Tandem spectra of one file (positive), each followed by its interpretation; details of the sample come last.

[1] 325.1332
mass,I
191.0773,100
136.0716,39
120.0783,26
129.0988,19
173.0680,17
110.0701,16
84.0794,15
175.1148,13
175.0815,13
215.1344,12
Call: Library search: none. Formula: undetermined. By mass alone: 84.0794 C5H10N+. Elutes at 2.7 min.

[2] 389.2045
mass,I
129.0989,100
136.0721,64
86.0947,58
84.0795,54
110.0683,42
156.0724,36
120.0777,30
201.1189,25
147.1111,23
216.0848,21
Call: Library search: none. Formula: undetermined. By mass alone: 86.0947 C5H12N+, 84.0795 C5H10N+. Often a marker: 86.0947 (leucine or isoleucine immonium), 84.0795 (lysine or pipecolate immonium); isomers are possible. Elutes at 2.7 min.

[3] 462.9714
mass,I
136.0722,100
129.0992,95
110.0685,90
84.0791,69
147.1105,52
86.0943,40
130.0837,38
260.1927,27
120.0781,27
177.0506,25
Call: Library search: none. Formula: undetermined. By mass alone: 147.1105 C6H15N2O2+, 86.0943 C5H12N+, 84.0791 C5H10N+. Often a marker: 86.0943 (leucine or isoleucine immonium), 84.0791 (lysine or pipecolate immonium); isomers are possible. Elutes at 2.8 min.

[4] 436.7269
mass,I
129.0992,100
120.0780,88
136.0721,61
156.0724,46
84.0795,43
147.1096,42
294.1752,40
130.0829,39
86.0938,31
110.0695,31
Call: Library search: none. Formula: undetermined. By mass alone: 84.0795 C5H10N+. Often a marker: 84.0795 (lysine or pipecolate immonium); isomers are possible. Elutes at 2.8 min.

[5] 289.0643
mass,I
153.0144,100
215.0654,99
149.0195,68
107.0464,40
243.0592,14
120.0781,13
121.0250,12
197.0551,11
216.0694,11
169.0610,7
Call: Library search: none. Formula: undetermined. Precursor loses CH2O2 to 243.0592, C2H2O3 to 215.0654. Elutes at 2.8 min.

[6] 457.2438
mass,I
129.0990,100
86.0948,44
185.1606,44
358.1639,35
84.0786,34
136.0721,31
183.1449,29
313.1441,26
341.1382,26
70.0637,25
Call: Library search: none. Formula: undetermined. By mass alone: 86.0948 C5H12N+, 84.0786 C5H10N+, 70.0637 C4H8N+. Often a marker: 86.0948 (leucine or isoleucine immonium), 84.0786 (lysine or pipecolate immonium), 70.0637 (proline immonium); isomers are possible. Elutes at 2.8 min.

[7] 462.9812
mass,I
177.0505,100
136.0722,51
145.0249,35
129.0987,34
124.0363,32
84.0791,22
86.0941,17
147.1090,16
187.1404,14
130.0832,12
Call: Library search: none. Formula: undetermined. By mass alone: 84.0791 C5H10N+. Often a marker: 84.0791 (lysine or pipecolate immonium); isomers are possible. Elutes at 2.8 min.

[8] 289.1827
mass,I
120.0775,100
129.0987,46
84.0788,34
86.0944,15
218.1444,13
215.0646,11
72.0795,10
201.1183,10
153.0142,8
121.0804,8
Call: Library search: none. Formula: undetermined. By mass alone: 86.0944 C5H12N+, 84.0788 C5H10N+, 72.0795 C4H10N+. Often a marker: 84.0788 (lysine or pipecolate immonium); isomers are possible. Elutes at 2.8 min.

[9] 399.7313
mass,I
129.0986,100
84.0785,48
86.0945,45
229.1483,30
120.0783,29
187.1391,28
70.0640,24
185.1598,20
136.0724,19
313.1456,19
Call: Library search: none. Formula: undetermined. By mass alone: 86.0945 C5H12N+, 70.0640 C4H8N+. Often a marker: 86.0945 (leucine or isoleucine immonium), 70.0640 (proline immonium); isomers are possible. Elutes at 2.8 min.

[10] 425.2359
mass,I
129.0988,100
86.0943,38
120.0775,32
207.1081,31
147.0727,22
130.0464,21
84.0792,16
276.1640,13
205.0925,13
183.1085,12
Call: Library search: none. Formula: undetermined. By mass alone: 86.0943 C5H12N+, 84.0792 C5H10N+. Often a marker: 86.0943 (leucine or isoleucine immonium), 84.0792 (lysine or pipecolate immonium); isomers are possible. Elutes at 2.8 min.

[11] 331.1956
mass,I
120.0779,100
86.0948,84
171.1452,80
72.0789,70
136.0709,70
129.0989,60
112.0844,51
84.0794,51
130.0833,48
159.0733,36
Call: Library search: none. Formula: undetermined. By mass alone: 86.0948 C5H12N+, 84.0794 C5H10N+, 72.0789 C4H10N+. Often a marker: 86.0948 (leucine or isoleucine immonium), 84.0794 (lysine or pipecolate immonium); isomers are possible. Elutes at 2.8 min.

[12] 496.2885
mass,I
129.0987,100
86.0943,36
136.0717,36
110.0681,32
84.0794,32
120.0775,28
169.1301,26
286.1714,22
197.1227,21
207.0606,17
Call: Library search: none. Formula: undetermined. By mass alone: 86.0943 C5H12N+, 84.0794 C5H10N+. Often a marker: 86.0943 (leucine or isoleucine immonium), 84.0794 (lysine or pipecolate immonium); isomers are possible. Elutes at 2.8 min.

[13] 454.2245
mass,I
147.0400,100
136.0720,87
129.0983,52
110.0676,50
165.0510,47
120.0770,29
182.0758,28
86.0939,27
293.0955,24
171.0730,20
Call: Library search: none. Formula: undetermined. Elutes at 2.9 min.

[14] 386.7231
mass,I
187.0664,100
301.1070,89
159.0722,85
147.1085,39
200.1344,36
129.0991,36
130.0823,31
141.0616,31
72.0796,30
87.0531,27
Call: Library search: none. Formula: undetermined. By mass alone: 87.0531 C3H7N2O+, 72.0796 C4H10N+. Elutes at 2.9 min.

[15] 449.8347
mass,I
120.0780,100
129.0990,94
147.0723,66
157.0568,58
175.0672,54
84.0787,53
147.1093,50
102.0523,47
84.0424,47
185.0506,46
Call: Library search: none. Formula: undetermined. By mass alone: 84.0787 C5H10N+. Often a marker: 84.0787 (lysine or pipecolate immonium); isomers are possible. Elutes at 2.9 min.

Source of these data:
Organism or sample type: Solanum tuberosum
Instrument: maXis
Preparation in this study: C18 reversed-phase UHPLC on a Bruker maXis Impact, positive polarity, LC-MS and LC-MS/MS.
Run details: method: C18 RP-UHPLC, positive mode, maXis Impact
Title: Food potato 2018
